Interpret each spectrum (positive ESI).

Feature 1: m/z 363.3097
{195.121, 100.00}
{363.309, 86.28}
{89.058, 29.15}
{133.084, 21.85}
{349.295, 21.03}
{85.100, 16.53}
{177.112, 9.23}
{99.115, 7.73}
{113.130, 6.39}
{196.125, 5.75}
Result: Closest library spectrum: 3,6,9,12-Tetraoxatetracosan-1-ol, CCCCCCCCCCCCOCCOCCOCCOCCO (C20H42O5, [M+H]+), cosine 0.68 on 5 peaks; too weak to name it. Candidate ion formulas, none certain: C20H43O5+, score 0.21. Eluted at 510 s.

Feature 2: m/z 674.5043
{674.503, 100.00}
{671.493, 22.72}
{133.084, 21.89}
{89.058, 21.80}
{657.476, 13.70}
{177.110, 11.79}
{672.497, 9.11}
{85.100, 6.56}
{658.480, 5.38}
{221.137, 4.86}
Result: Assigned ions: 657.476 C33H69O12+, 133.084 C6H13O3+. C33H72NO12+; most likely C33H68O12 as [M+NH4]+. No structure assigned. Eluted at 522 s.

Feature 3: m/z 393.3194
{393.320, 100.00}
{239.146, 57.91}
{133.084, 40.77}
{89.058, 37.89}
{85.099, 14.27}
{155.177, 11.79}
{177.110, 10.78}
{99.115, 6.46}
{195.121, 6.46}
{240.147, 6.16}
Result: The ion is C21H45O6+. A better scan would help confirm this. Eluted at 500 s.

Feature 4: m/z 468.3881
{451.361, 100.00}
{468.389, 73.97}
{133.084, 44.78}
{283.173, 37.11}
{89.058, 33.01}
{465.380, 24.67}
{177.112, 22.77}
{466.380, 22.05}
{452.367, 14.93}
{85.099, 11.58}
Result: Tentative composition C24H54NO7+. This ion alone may not settle the call. Eluted at 528 s.

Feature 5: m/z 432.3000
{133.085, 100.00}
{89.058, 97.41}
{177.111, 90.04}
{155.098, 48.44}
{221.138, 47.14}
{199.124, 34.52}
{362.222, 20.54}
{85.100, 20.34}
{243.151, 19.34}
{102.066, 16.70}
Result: Unassigned. Eluted at 494 s.

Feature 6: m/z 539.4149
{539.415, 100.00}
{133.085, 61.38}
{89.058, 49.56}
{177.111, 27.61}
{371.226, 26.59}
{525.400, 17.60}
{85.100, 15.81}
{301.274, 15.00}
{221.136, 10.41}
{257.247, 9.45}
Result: Unknown. Eluted at 526 s.

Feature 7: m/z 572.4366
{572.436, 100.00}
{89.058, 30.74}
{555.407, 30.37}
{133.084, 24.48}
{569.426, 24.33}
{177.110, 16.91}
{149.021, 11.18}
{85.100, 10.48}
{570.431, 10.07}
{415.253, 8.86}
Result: C28H62NO10+; most likely C28H58O10 as [M+NH4]+. No structure assigned. A better scan would help confirm this. Eluted at 496 s.
Candidates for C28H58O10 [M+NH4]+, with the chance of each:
  0.49 CCCCCCCCCCOCCOCCOCCOCCOCCOCCOCCOCCOCCO
  0.03 CC(C)CCCCCCCOCCOCCOCCOCCOCCOCCOCCOCCOCCO
  0.48 something else

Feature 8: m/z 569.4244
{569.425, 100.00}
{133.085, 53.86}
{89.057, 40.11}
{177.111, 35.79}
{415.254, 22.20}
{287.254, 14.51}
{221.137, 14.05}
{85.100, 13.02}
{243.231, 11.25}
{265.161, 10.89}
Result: Small ions: 133.085 C6H13O3+, 85.100 C6H13+. Often a marker: 133.085 (polyethylene glycol unit); isomers are possible. Eluted at 503 s.

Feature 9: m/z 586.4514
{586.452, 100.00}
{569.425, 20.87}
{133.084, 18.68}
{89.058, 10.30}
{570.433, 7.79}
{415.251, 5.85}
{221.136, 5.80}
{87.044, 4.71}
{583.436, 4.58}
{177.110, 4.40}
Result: Tentative composition C29H64NO10+. A better scan would help confirm this. Eluted at 504 s.

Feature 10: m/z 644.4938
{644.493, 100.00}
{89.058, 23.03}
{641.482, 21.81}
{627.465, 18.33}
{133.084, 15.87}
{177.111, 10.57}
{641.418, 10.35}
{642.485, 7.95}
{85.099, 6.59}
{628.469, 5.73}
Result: Peaks explained: 627.465 C32H67O11+, 177.111 C8H17O4+, 133.084 C6H13O3+, 89.058 C4H9O2+. [M+NH4]+ of C32H66O11; a weak lead is CCCCCCCCCCCCOCCOCCOCCOCCOCCOCCOCCOCCOCCOCCO or something close to it. Likely class: Organooxygen compounds. Eluted at 528 s.
Candidates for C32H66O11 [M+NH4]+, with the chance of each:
  0.69 CCCCCCCCCCCCOCCOCCOCCOCCOCCOCCOCCOCCOCCOCCO
  0.31 something else

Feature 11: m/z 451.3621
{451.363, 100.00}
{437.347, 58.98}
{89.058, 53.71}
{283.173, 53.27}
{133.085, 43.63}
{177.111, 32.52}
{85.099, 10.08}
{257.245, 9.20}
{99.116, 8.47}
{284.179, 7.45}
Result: Small ions: 99.116 C7H15+. Eluted at 521 s.

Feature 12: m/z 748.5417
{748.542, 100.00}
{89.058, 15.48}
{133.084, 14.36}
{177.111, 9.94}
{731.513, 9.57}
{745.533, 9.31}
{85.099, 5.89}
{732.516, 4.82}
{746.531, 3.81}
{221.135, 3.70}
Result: Mass differences fit NH3 to 731.513. Eluted at 497 s.

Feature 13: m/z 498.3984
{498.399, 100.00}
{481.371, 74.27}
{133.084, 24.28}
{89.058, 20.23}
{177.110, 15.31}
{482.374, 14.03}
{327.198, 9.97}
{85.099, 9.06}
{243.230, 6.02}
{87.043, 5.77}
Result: C25H56NO8+; most likely C25H52O8 as [M+NH4]+. No structure assigned. A better scan would help confirm this. Eluted at 503 s.
Candidates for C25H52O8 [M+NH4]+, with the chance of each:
  0.38 CCCCCCCCCCCOCCOCCOCCOCCOCCOCCOCCO
  0.62 something else

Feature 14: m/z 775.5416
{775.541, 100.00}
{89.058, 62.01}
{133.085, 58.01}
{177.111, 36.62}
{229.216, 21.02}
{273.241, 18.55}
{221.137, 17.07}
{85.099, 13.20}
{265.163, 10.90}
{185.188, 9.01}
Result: No annotation. Eluted at 492 s.

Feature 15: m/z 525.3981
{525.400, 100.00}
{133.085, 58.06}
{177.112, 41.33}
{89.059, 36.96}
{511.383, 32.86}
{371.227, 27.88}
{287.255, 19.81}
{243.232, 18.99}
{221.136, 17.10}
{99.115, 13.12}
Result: Candidate ion formulas, none certain: C27H57O9+, score 0.28. Small ions: 89.059 C4H9O2+. Often a marker: 89.059 (polyethylene glycol unit); isomers are possible. Eluted at 498 s.

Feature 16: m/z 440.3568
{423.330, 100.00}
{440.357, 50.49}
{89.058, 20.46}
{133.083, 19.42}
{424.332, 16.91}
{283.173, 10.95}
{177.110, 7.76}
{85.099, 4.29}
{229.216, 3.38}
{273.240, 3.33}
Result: Tentative composition C22H50NO7+. This ion alone may not settle the call. Eluted at 488 s.

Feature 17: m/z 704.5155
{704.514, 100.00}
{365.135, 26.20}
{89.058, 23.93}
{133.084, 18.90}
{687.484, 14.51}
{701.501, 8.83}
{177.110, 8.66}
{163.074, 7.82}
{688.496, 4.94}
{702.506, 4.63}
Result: The ion is C34H74NO13+. A better scan would help confirm this. Eluted at 497 s.

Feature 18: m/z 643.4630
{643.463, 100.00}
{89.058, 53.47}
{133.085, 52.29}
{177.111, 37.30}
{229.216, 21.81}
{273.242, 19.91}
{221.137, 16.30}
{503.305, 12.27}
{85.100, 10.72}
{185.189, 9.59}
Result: Not annotated. Eluted at 491 s.

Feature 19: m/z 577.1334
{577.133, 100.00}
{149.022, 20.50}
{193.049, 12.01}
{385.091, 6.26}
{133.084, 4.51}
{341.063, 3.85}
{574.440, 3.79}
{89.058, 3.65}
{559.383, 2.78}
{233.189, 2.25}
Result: Fragment formulas: 341.063 C18H13O7+, 193.049 C10H9O4+, 149.022 C8H5O3+, 133.084 C6H13O3+. C30H25O12+; most likely C30H24O12 as [M+H]+. No structure assigned. Eluted at 498 s.

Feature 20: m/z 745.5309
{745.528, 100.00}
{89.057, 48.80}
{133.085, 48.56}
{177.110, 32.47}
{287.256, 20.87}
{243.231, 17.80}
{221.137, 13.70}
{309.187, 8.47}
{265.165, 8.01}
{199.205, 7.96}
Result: Small ions: 133.085 C6H13O3+. Often a marker: 133.085 (polyethylene glycol unit); isomers are possible. Eluted at 521 s.

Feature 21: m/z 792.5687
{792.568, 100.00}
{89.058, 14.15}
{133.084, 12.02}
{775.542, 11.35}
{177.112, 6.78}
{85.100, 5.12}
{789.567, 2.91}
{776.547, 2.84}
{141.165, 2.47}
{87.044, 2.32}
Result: Small ions: 87.044 C4H7O2+. Eluted at 496 s.

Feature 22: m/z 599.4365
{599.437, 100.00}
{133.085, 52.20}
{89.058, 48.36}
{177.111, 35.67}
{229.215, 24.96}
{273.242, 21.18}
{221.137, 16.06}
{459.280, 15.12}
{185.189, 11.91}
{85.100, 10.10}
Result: No confident match or formula. Eluted at 488 s.

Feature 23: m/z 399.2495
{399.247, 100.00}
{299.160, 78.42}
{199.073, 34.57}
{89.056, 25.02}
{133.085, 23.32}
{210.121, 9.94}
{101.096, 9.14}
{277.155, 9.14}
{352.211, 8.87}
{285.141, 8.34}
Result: Tentatively Tri(butoxyethyl)phosphate, CCCCOCCOP(=O)(OCCOCCCC)OCCOCCCC (C18H39O7P, [M+H]+). Eluted at 499 s.
Candidates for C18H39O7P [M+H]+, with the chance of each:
  0.62 Tri(butoxyethyl)phosphate, CCCCOCCOP(=O)(OCCOCCCC)OCCOCCCC
  0.38 something else

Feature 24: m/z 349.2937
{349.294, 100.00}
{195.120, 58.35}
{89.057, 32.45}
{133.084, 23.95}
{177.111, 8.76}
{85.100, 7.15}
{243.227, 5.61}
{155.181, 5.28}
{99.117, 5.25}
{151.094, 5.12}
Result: The ion is C19H41O5+. A better scan would help confirm this. Eluted at 499 s.

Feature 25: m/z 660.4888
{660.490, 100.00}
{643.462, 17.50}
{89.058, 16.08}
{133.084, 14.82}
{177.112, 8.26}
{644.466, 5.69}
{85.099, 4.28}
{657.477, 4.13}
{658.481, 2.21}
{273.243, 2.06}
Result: No annotation. Eluted at 494 s.

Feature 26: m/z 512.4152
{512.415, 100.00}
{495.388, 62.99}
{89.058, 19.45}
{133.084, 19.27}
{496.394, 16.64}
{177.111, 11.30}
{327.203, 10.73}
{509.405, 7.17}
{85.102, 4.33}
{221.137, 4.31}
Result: Tentative composition C26H58NO8+. This ion alone may not settle the call. Eluted at 526 s.

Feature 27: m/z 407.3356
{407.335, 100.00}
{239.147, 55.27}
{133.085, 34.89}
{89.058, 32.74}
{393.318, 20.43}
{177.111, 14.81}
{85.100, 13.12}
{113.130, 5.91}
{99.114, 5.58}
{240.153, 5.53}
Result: [M+H]+ of C22H46O6; a weak lead is Laureth-5, CCCCCCCCCCCCOCCOCCOCCOCCOCCO or something close to it. Eluted at 523 s.
Candidates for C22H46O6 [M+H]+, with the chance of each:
  0.67 Laureth-5, CCCCCCCCCCCCOCCOCCOCCOCCOCCO
  0.04 CCCCCCCCC(C)CCOCCOCCOCCOCCOCCO
  0.03 CCCCCCC(C)CCCCOCCOCCOCCOCCOCCO
  0.26 something else

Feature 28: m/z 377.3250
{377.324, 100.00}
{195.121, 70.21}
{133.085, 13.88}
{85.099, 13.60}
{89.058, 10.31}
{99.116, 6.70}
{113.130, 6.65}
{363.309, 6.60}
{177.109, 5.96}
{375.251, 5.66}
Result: C21H45O5+; most likely C21H44O5 as [M+H]+. No structure assigned. A better scan would help confirm this. Eluted at 528 s.
Candidates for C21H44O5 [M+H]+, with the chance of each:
  0.30 2-[2-[2-(2-tridecoxyethoxy)ethoxy]ethoxy]ethanol, CCCCCCCCCCCCCOCCOCCOCCOCCO
  0.05 2-[2-[2-(2-tridecan-5-yloxyethoxy)ethoxy]ethoxy]ethanol, CCCCCCCCC(CCCC)OCCOCCOCCOCCO
  0.03 2-[2-[2-(2-tridecan-6-yloxyethoxy)ethoxy]ethoxy]ethanol, CCCCCCCC(CCCCC)OCCOCCOCCOCCO
  0.03 1-[2-[2-[2-(2-hexoxyethoxy)ethoxy]ethoxy]ethoxy]heptane, CCCCCCCOCCOCCOCCOCCOCCCCCC
  0.03 2-[2-[2-[2-(11-methyldodecoxy)ethoxy]ethoxy]ethoxy]ethanol, CC(C)CCCCCCCCCCOCCOCCOCCOCCO
  0.56 something else

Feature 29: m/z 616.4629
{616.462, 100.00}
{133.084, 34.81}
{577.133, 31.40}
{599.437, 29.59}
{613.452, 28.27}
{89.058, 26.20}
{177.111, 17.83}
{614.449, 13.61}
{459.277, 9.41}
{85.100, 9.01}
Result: Tentative composition C30H66NO11+. Eluted at 497 s.

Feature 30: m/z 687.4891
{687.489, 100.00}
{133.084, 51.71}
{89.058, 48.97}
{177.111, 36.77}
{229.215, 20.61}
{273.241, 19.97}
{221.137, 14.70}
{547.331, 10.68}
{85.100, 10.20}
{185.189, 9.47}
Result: Candidate ion formulas, none certain: C35H67N4O9+, score 0.11. Eluted at 493 s.

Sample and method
Species named by the depositors: Sediment community
MS platform: maXis
Study design: Standards and controls accompanying a study of the metabolome of Belizean sediment. The runs include pure compound standards, a resin blank and sediment extracts made with different solvents.
This injection: method: maXis; extract: ethyl acetate; material: sediment extract
Title: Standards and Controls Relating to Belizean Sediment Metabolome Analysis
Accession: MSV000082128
